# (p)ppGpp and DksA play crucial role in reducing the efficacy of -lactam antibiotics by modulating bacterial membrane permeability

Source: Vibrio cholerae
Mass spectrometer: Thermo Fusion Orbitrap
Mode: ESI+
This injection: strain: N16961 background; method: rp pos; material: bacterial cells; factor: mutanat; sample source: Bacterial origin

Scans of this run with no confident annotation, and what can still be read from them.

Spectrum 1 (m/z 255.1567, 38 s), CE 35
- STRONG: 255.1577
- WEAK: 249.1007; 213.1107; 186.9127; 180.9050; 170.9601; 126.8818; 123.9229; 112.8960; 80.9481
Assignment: Tentative composition C12H24NaO4+. This ion alone may not settle the call. The spectrum may be mixed.

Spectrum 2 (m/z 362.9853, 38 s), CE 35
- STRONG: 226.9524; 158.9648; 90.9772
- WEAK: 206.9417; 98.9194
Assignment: Reads as inorganic or metal-containing ion. (p = 0.80)

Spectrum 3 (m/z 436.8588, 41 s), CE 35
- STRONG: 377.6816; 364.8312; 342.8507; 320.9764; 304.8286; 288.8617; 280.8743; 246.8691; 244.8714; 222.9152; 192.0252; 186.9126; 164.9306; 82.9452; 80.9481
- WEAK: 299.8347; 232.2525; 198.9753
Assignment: Reads as inorganic or metal-containing ion. (p = 0.65)

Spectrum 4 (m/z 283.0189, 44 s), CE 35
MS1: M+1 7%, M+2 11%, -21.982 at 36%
- STRONG: 283.0201 [precursor]; 265.0094 [C6H11NaO8P+ (H2O lost)]; 246.9986; 185.0423 [C6H10NaO5+ (H3PO4 lost)]; 135.1173; 120.9665; 93.0703; 83.0859; 69.0702 [C5H9+]; 57.0702 [C4H9+]
- WEAK: 173.8370; 163.1494; 122.0808
Assignment: Ion C6H13NaO9P+, likely [M+Na]+ of C6H13O9P; structure open. (p = 0.82)

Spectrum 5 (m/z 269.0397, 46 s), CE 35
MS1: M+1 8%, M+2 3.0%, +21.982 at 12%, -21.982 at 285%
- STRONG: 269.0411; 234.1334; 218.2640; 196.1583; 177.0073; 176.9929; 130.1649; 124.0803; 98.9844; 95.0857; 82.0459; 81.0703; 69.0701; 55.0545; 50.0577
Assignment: The ion is C6H15NaO8P+. This ion alone may not settle the call.

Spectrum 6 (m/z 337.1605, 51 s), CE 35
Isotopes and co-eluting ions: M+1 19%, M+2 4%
- STRONG: 116.0712 [C5H10NO2+]; 70.0656 [C4H8N+]
- WEAK: 138.0545; 93.9661; 57.0752
Assignment: Tentative composition C13H25N2O8+. (p = 0.60).
Chance of each structure for C13H24N2O8 [M+H]+: CC(=O)NC1C(O)OC(CO)C(O)C1OC(C)CNCC(=O)O: 43%; other: 57%

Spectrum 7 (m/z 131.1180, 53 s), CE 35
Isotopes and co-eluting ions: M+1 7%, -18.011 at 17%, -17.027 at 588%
- STRONG: 131.1183 [precursor]; 114.0958; 114.0916 [C6H12NO+ (NH3 lost)]; 103.1105; 98.9846; 84.9599; 84.0811 [C5H10N+ (CH5NO lost)]; 78.0427; 72.0812 [C4H10N+ (C2H5NO lost)]; 71.0495 [C4H7O+ (C2H8N2 lost)]; 67.9999; 67.0546 [C5H7+ (CH8N2O lost)]; 64.0664
Assignment: Ion C6H15N2O+, likely [M+H]+ of C6H14N2O; structure open. This scan alone may not settle the call. (p = 0.89).
Chance of each structure for C6H14N2O [M+H]+: NCCCCNCC=O (in silico): 13%; N-acetylputrescine, CC(=O)NCCCCN: 9%; other: 78%

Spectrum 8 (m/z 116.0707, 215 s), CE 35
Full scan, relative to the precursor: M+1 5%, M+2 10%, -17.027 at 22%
- STRONG: 116.0712 [precursor]; 88.0761 [C4H10NO+ (CO lost)]; 70.0654 [C4H8N+ (CH2O2 lost)]; 60.0526; 55.0545 [C4H7+ (CH3NO2 lost)]
Assignment: The ion is C5H10NO2+. (p = 1.00).
Chance of each structure: N-Lactoyl ethanolamine, CC(O)C(=O)NCCO as [M+H-H2O]+: 24%; N-Formylmorpholine, O=CN1CCOCC1 as [M+H]+: 3%; other: 73%

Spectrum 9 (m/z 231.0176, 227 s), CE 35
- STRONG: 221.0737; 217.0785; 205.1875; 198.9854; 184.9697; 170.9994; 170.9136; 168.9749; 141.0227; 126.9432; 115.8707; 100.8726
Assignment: Reads as inorganic or metal-containing ion. (p = 0.65)

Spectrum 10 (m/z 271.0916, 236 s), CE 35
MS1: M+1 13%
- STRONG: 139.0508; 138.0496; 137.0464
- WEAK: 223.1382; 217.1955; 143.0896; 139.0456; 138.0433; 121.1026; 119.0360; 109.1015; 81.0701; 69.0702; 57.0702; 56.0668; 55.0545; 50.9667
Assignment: Mass differences fit C5H8O4 to 139.0508. Fragments with one fitting formula: 139.0508 C6H7N2O2+, 137.0464 C5H5N4O+.

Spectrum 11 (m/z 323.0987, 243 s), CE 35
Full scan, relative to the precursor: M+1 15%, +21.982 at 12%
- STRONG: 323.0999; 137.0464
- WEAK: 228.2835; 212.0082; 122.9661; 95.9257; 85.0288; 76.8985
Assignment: Tentative formulas, best first: C13H15N4O6+ (score 0.54, explains 56%). If right, neutral C13H14N4O6, [M+H]+. Under C13H15N4O6+: fragments: 137.0464 C5H5N4O+, 85.0288 C4H5O2+.

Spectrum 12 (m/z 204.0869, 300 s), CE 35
- STRONG: 169.0502 [C8H9O4+ (H2O + NH3 lost)]; 167.9487; 151.0397 [C8H7O3+ (2 H2O + NH3 lost)]; 123.0446 [C7H7O2+ (CH7NO3 lost)]; 109.0288 [C6H5O2+ (C2H9NO3 lost)]; 95.0494 [C6H7O+]; 79.0546 [C6H7+]; 73.0286 [C3H5O2+]; 67.0547 [C5H7+]; 60.0731
Assignment: Tentatively Endothall, O=C(O)C1C2CCC(O2)C1C(=O)O (C8H10O5, [M+NH4]+). (p = 0.63).
Chance of each structure for C8H10O5 [M+NH4]+: Endothall, O=C(O)C1C2CCC(O2)C1C(=O)O: 63%; other: 37%

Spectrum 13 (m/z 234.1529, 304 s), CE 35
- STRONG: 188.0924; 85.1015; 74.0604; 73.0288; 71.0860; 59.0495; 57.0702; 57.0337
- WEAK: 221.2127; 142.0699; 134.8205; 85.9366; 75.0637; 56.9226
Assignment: Ion C10H21N2O4+, likely [M+H]+ of C10H20N2O4; structure open. Likely class: Carboxylic acids and derivatives. What was isolated is the M+1 isotope of that ion. (p = 0.80) The spectrum may be mixed.

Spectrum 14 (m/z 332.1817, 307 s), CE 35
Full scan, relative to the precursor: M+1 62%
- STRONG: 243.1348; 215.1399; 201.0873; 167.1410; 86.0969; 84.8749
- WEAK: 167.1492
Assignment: Fragments with one fitting formula: 86.0969 C5H12N+.

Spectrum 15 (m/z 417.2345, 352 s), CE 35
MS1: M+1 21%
- STRONG: 243.1346 [C11H19N2O4+]; 231.8866; 215.1400 [C10H19N2O3+]; 200.8093; 175.1083 [C7H15N2O3+]; 149.9999; 149.9825; 149.9738; 148.1956; 144.9036; 129.9176; 129.0661 [C5H9N2O2+]; 88.1183; 86.0968 [C5H12N+]; 72.0810 [C4H10N+]
Assignment: Tentative composition C18H33N4O7+. (p = 0.74).
Chance of each structure for C18H32N4O7 [M+H]+: CCC(C)C(NC(=O)C(N)CCC(=O)O)C(=O)NC(C(=O)NCC(=O)O)C(C)C (in silico): 7%; CC(C)CC(NC(=O)C(N)CCC(=O)O)C(=O)NC(C(=O)NCC(=O)O)C(C)C (in silico): 3%; other: 90%

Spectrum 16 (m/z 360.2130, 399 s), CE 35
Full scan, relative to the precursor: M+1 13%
- STRONG: 304.7650; 201.1243 [C9H17N2O3+]; 183.1131 [C9H15N2O2+]; 138.0920 [C8H12NO+]; 135.0493; 132.1024 [C6H14NO2+]; 130.1020; 102.0554 [C4H8NO2+]; 86.0967 [C5H12N+]; 80.9482; 72.0811 [C4H10N+]
Assignment: Tentatively Glu-Val-Leu, CC(C)CC(NC(=O)C(NC(=O)C(N)CCC(=O)O)C(C)C)C(=O)O or a related isomer (C16H29N3O6, [M+H]+). (p = 0.52).
Chance of each structure for C16H29N3O6 [M+H]+: Glu-Val-Leu, CC(C)CC(NC(=O)C(NC(=O)C(N)CCC(=O)O)C(C)C)C(=O)O: 36%; Glu-Val-Ile, CCC(C)C(NC(=O)C(NC(=O)C(N)CCC(=O)O)C(C)C)C(=O)O: 5%; other: 59%
